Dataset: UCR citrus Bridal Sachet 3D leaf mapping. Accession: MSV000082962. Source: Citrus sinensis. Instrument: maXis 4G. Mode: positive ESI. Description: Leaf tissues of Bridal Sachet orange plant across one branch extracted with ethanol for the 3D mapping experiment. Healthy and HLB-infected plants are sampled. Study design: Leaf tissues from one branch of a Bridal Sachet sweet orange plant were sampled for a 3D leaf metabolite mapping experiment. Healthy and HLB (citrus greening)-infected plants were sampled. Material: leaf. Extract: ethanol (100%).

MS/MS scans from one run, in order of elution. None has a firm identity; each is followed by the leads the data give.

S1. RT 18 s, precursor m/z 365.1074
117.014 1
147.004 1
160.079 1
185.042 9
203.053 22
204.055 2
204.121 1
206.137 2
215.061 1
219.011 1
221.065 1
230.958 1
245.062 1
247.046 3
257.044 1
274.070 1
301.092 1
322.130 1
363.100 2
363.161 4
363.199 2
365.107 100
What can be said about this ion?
Best ion formula, uncertain: C12H22NaO11+. (p = 0.86).
Peaks:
  117.014 = C2H6NaO4+
  185.042 = C6H10NaO5+
  203.053 = C6H12NaO6+
  219.011 = C5H8NaO8+
  221.065 = C8H13O7+
  245.062 = C8H14NaO7+
  365.107 = C12H22NaO11+ (precursor)

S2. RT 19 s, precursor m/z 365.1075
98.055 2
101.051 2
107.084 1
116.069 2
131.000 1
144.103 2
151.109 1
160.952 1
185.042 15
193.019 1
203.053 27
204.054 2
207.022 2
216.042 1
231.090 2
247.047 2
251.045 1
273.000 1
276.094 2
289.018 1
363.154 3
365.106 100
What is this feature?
Best ion formula, uncertain: C12H22NaO11+. (p = 0.86).
Peaks:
  151.109 = C8H16NaO+
  185.042 = C6H10NaO5+
  203.053 = C6H12NaO6+
  365.106 = C12H22NaO11+ (precursor)

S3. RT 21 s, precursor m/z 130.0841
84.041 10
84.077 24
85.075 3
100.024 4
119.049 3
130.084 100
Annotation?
Neutral losses: C2H6O to 84.041. Fragments with one fitting formula: 85.075 C4H9N2+. Formula: undetermined. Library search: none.

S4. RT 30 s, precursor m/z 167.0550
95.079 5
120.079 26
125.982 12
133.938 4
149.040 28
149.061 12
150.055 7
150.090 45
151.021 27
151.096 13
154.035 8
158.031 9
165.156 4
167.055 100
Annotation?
Best ion formula, uncertain: C5H11O6+. A better scan would help confirm this. Some main peaks are unassigned, so the spectrum may be mixed.

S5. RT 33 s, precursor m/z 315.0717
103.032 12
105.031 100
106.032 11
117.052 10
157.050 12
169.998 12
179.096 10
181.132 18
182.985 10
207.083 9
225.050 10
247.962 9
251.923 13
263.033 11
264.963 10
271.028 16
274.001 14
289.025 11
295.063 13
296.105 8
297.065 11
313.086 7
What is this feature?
Best ion formula, uncertain: C14H11N4O5+. A better scan would help confirm this.

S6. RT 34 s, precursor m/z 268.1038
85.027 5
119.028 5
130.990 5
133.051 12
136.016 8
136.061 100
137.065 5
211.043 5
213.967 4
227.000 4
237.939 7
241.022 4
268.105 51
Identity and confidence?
[M+H]+ of C10H13N5O4; a weak lead is Adenosine, Nc1ncnc2c1ncn2C1OC(CO)C(O)C1O or something close to it. A better scan would help confirm this. (p = 0.57).
Structure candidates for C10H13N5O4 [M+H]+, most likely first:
  Adenosine, Nc1ncnc2c1ncn2C1OC(CO)C(O)C1O 38%
  something else 62%
Peaks:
  136.061 = C5H6N5+
  268.105 = C10H14N5O4+ (precursor)

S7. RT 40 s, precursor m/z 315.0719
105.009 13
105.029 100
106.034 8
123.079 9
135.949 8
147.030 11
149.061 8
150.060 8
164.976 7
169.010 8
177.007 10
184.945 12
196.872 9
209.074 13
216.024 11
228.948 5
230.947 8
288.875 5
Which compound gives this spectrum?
The ion is C13H15O9+. A better scan would help confirm this. Some main peaks are unassigned, so the spectrum may be mixed.

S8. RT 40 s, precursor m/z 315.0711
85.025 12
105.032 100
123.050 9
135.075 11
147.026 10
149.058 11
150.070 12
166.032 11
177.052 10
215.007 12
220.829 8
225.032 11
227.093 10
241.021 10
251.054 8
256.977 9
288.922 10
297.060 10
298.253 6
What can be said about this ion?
Tentatively 2-benzoyloxy-3,4,5-trihydroxyhexanedioic acid, O=C(OC(C(=O)O)C(O)C(O)C(O)C(=O)O)c1ccccc1 (C13H14O9, [M+H]+). A better scan would help confirm this. (p = 0.59).
Structure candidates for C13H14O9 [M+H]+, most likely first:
  2-benzoyloxy-3,4,5-trihydroxyhexanedioic acid, O=C(OC(C(=O)O)C(O)C(O)C(O)C(=O)O)c1ccccc1 59%
  something else 41%
Peaks:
  105.032 = C7H5O+
  149.058 = C9H9O2+
  251.054 = C12H11O6+ loss of CH2O2 + H2O
  297.060 = C13H13O8+ loss of H2O
